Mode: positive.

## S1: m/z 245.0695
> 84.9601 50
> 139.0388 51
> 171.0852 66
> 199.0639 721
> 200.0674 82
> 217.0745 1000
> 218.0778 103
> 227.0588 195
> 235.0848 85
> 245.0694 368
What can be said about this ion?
Reads as metal adduct ion. RT = 1.0 min

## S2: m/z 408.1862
> 167.0701 1000 C9H11O3+
> 168.0734 126
> 193.0863 65 C11H13O3+
> 211.0962 139 C11H15O4+
> 229.1069 90 C11H17O5+
Which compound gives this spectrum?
Tentatively COc1cc(CC(O)CO)cc(OC)c1OC1OC(CO)C(O)C(O)C1O or a related isomer (C17H26O10, [M+NH4]+). RT = 0.9 min.
Possible structures for C17H26O10 [M+NH4]+ (probability): 0.53 COc1cc(CC(O)CO)cc(OC)c1OC1OC(CO)C(O)C(O)C1O | 0.10 Todatriol glucoside, COc1cc(CC(O)COC2OC(CO)C(O)C(O)C2O)cc(O)c1OC | 0.06 COc1cc(CC(O)COC2OC(CO)C(O)C(O)C2O)cc(OC)c1O | 0.31 something else

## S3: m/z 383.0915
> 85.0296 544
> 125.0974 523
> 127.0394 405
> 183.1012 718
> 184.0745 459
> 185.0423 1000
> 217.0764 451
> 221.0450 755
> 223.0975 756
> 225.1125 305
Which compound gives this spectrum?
By mass alone: 127.0394 C6H7O3+. RT = 0.9 min

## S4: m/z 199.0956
> 95.0495 745 C6H7O+
> 99.0444 427 C5H7O2+
> 123.0442 495 C7H7O2+ (C3H8O2 lost)
> 135.0805 298
> 139.0753 420 C8H11O2+ (C2H4O2 lost)
> 140.0467 1000 C7H8O3+•
> 155.0701 298 C8H11O3+ (C2H4O lost)
> 163.0752 260 C10H11O2+ (2 H2O lost)
> 171.0854 294
> 181.0857 488 C10H13O3+ (H2O lost)
Best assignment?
Ion C10H15O4+, likely [M+H]+ of C10H14O4; structure open. This scan alone may not settle the call. RT = 0.9 min

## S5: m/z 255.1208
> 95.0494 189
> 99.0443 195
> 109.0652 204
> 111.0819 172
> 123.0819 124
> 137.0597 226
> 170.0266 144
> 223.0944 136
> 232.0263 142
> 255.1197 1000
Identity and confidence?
Mass differences fit CH4O to 223.0944. By mass alone: 99.0443 C5H7O2+. RT = 1.1 min

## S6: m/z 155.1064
> 81.0704 264 C6H9+ (C3H6O2 lost)
> 93.0703 310 C7H9+ (C2H6O2 lost)
> 95.0495 707 C6H7O+ (C3H8O lost)
> 95.0859 434 C7H11+ (C2H4O2 lost)
> 97.0651 1000 C6H9O+ (C3H6O lost)
> 99.0443 464 C5H7O2+ (C4H8 lost)
> 109.0650 386 C7H9O+ (C2H6O lost)
> 111.0806 396 C7H11O+ (C2H4O lost)
> 114.0915 309
> 155.1064 780 C9H15O2+ precursor
Identity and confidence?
Ion C9H15O2+, likely [M+H]+ of C9H14O2; structure open. RT = 1.1 min

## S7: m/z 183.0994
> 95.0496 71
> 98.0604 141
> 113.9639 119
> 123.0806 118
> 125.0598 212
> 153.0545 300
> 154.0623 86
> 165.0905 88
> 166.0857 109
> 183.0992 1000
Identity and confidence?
By mass alone: 125.0598 C7H9O2+. RT = 0.9 min

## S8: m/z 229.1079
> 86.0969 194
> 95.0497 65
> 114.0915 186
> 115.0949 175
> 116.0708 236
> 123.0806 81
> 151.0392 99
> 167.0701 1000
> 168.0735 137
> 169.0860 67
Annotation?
By mass alone: 169.0860 C9H13O3+, 95.0497 C6H7O+, 86.0969 C5H12N+. Often a marker: 86.0969 (leucine or isoleucine immonium); isomers are possible. RT = 0.9 min

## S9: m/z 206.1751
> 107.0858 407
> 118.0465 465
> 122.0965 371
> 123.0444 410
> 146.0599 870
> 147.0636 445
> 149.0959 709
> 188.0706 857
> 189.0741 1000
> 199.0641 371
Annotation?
Tentative composition C10H24NO3+. Much of the strong signal is not assigned to this ion. RT = 0.9 min

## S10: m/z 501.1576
> 92.8755 6
> 137.0596 105 C8H9O2+
> 138.0641 8
> 151.0408 6
> 178.2039 6
> 266.9679 6
> 317.0894 21
> 365.9366 7
> 380.8482 5
> 501.1575 1000 C20H30NaO13+ precursor
Best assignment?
Ion C20H30NaO13+, likely [M+Na]+ of C20H30O13; structure open. Likely class: Organooxygen compounds. This scan alone may not settle the call. RT = 0.9 min

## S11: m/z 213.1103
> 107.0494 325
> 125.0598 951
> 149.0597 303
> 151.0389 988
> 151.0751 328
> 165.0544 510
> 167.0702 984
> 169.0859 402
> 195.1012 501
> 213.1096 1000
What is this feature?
Tentative composition C9H18NaO4+. The call may need more than this one scan. RT = 0.9 min

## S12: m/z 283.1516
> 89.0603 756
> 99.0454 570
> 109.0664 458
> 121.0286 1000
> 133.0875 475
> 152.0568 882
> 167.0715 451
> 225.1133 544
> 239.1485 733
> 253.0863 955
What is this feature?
By mass alone: 89.0603 C4H9O2+. Often a marker: 89.0603 (polyethylene glycol unit); isomers are possible. RT = 0.9 min

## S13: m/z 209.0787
> 99.0444 118 C5H7O2+
> 109.0650 176 C7H9O+
> 118.0466 126
> 149.0597 293 C9H9O2+ (H5NaO2 lost)
> 151.0752 234 C9H11O2+ (H3NaO2 lost)
> 167.0702 1000 C9H11O3+ (H3NaO lost)
> 187.0274 209
> 194.0573 164
> 205.0384 176
> 209.0786 566 C9H14NaO4+ precursor
Identity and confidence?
Tentative composition C9H14NaO4+. Another ion of the same compound would help confirm this. RT = 0.9 min

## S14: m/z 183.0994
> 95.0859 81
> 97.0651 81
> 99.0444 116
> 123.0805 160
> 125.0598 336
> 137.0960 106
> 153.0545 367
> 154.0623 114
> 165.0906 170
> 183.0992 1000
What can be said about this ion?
By mass alone: 125.0598 C7H9O2+. RT = 1.1 min

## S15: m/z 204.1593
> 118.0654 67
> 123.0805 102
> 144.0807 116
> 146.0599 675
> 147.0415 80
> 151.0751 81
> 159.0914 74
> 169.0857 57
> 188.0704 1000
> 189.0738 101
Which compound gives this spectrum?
Tentative composition C10H22NO3+. This scan alone may not settle the call. Much of the strong signal is not assigned to this ion. RT = 1.2 min

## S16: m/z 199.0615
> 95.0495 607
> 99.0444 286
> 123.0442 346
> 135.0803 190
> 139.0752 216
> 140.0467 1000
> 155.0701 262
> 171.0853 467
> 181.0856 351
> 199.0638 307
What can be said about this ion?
By mass alone: 155.0701 C8H11O3+, 123.0442 C7H7O2+, 99.0444 C5H7O2+, 95.0495 C6H7O+. RT = 1.0 min

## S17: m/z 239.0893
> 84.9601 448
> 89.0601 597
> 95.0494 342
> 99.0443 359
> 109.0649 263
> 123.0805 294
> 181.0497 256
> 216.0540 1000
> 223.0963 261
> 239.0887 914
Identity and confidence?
By mass alone: 109.0649 C7H9O+, 99.0443 C5H7O2+, 95.0494 C6H7O+, 89.0601 C4H9O2+. Often a marker: 89.0601 (polyethylene glycol unit); isomers are possible. RT = 1.1 min

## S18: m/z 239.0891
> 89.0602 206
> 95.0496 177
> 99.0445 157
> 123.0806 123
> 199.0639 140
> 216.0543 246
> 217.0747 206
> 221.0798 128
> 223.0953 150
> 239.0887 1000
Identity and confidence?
Mass differences fit H2O to 221.0798. By mass alone: 99.0445 C5H7O2+, 95.0496 C6H7O+, 89.0602 C4H9O2+. Often a marker: 89.0602 (polyethylene glycol unit); isomers are possible. RT = 0.9 min

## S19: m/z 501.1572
> 137.0596 155 C8H9O2+
> 138.0628 27
> 217.0767 8
> 317.0887 23
> 471.1217 15
> 501.1574 1000 C20H30NaO13+ precursor
Best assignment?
Tentatively Kelampayoside A, COc1cc(OC2OC(COC3OCC(O)(CO)C3O)C(O)C(O)C2O)cc(OC)c1OC or a related isomer (C20H30O13, [M+Na]+). This scan alone may not settle the call. RT = 1.1 min.
Possible structures for C20H30O13 [M+Na]+ (probability): 0.09 Kelampayoside A, COc1cc(OC2OC(COC3OCC(O)(CO)C3O)C(O)C(O)C2O)cc(OC)c1OC | 0.05 COc1cc(OC2OC(COC3OCC(O)C(O)C3O)C(O)C(O)C2O)cc(OC)c1OC | 0.86 something else

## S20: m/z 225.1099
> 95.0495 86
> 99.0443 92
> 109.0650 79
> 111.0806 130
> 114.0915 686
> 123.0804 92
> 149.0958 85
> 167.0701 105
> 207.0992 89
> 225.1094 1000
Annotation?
Tentative composition C10H18NaO4+. RT = 1.2 min

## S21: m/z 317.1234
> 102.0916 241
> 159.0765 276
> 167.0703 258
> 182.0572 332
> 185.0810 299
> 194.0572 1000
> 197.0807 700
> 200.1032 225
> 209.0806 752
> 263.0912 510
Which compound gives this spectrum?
Mass differences fit 3 H2O to 263.0912, C5H8O4 to 185.0810. By mass alone: 159.0765 C6H11N2O3+, 102.0916 C5H12NO+. RT = 1.1 min

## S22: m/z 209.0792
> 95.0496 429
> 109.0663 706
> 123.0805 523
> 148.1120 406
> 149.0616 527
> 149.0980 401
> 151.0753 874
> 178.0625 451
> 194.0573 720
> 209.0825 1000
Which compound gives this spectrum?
By mass alone: 95.0496 C6H7O+. RT = 1.2 min

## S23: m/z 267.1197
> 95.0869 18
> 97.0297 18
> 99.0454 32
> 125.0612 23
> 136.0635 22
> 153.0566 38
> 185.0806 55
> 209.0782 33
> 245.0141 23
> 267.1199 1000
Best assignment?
Tentative composition C12H20NaO5+. This scan alone may not settle the call. RT = 1.1 min

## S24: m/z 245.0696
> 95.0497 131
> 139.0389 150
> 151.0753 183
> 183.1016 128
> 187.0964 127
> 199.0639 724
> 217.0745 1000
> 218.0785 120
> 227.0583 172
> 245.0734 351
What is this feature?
Reads as metal adduct ion. This scan alone may not settle the call. RT = 1.1 min

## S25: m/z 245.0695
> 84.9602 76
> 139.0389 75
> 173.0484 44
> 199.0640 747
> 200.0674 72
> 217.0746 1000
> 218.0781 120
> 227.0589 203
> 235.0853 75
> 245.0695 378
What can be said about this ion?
Reads as metal adduct ion. RT = 0.9 min

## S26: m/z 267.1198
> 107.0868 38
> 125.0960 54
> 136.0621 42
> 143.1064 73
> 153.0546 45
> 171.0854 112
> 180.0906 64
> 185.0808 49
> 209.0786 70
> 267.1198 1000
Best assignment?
Tentative composition C12H20NaO5+. This scan alone may not settle the call. RT = 0.9 min

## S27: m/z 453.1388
> 123.0441 504 C7H7O2+
> 139.0389 1000 C7H7O3+
> 140.0442 73
> 147.0439 129 C9H7O2+
> 151.0407 43
> 165.0546 199 C9H9O3+
> 207.0649 74 C11H11O4+
> 273.0802 45
> 291.0857 260 C15H15O6+
> 292.0934 52
Annotation?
Tentatively Catechin 7-O-glucopyranoside, OCC1OC(Oc2cc(O)c3c(c2)OC(c2ccc(O)c(O)c2)C(O)C3)C(O)C(O)C1O or a related isomer (C21H24O11, [M+H]+). Likely class: Flavonoids. RT = 0.9 min.
Possible structures for C21H24O11 [M+H]+ (probability): 0.50 Catechin 7-O-glucopyranoside, OCC1OC(Oc2cc(O)c3c(c2)OC(c2ccc(O)c(O)c2)C(O)C3)C(O)C(O)C1O | 0.17 Catechin-5-O-glucoside, OCC1OC(Oc2cc(O)cc3c2CC(O)C(c2ccc(O)c(O)c2)O3)C(O)C(O)C1O | 0.07 Catechin 4'-O-glucopyranoside, OCC1OC(Oc2ccc(C3Oc4cc(O)cc(O)c4CC3O)cc2O)C(O)C(O)C1O | 0.05 Catechin 3'-glucoside, OCC1OC(Oc2cc(C3Oc4cc(O)cc(O)c4CC3O)ccc2O)C(O)C(O)C1O | 0.21 something else

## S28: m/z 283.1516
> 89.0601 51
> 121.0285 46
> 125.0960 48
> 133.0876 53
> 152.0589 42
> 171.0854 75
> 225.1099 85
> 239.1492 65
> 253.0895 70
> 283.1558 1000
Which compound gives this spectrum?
By mass alone: 89.0601 C4H9O2+. Often a marker: 89.0601 (polyethylene glycol unit); isomers are possible. RT = 1.0 min

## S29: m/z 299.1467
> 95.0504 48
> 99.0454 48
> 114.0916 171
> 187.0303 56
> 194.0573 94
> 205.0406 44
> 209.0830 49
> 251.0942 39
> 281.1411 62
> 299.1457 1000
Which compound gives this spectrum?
By mass alone: 114.0916 C6H12NO+. RT = 0.9 min

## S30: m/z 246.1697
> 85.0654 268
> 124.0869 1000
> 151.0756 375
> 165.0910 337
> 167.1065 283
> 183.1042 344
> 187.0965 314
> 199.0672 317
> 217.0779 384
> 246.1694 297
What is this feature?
Tentative composition C12H24NO4+. RT = 1.1 min

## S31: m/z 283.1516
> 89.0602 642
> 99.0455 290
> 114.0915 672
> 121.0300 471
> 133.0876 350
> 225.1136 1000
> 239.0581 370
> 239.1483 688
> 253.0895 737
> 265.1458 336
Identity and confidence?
By mass alone: 114.0915 C6H12NO+, 89.0602 C4H9O2+. Often a marker: 89.0602 (polyethylene glycol unit); isomers are possible. RT = 1.1 min

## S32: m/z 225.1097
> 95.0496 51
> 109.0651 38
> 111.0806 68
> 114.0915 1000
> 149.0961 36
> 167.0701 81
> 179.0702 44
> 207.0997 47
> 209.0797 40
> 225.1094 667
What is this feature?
Tentative composition C10H18NaO4+. Much of the strong signal is not assigned to this ion. RT = 1.0 min

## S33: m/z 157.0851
> 93.0703 205 C7H9+ (CH2O2 + H2O lost)
> 95.0859 198 C7H11+ (CH2O3 lost)
> 97.0651 1000 C6H9O+ (C2H4O2 lost)
> 99.0444 192 C5H7O2+ (C3H6O lost)
> 111.0807 425 C7H11O+ (CH2O2 lost)
> 118.0464 388
> 125.0025 312
> 128.9507 241
> 139.0752 413 C8H11O2+ (H2O lost)
> 141.0908 338
Identity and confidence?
Ion C8H13O3+, likely [M+H]+ of C8H12O3; structure open. RT = 1.0 min

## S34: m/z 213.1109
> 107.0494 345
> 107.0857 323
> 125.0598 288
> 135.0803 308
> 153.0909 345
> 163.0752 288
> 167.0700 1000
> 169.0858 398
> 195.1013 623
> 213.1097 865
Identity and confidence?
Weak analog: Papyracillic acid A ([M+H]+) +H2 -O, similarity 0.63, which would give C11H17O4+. Mass differences fit H2O to 195.1013, C2H6O to 167.0700. By mass alone: 125.0598 C7H9O2+, 107.0857 C8H11+, 107.0494 C7H7O+. RT = 1.1 min

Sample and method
Source given for the study: Bike
Mass spectrometer: Q Exactive
Study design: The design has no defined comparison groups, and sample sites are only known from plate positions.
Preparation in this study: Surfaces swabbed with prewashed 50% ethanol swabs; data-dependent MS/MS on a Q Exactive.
Material: swab of bike, helmet or lock surface
Setting: bike and helmet surfaces
Extract: 50% ethanol swab
Data set: Wide MS Course Human Habitat Group 1
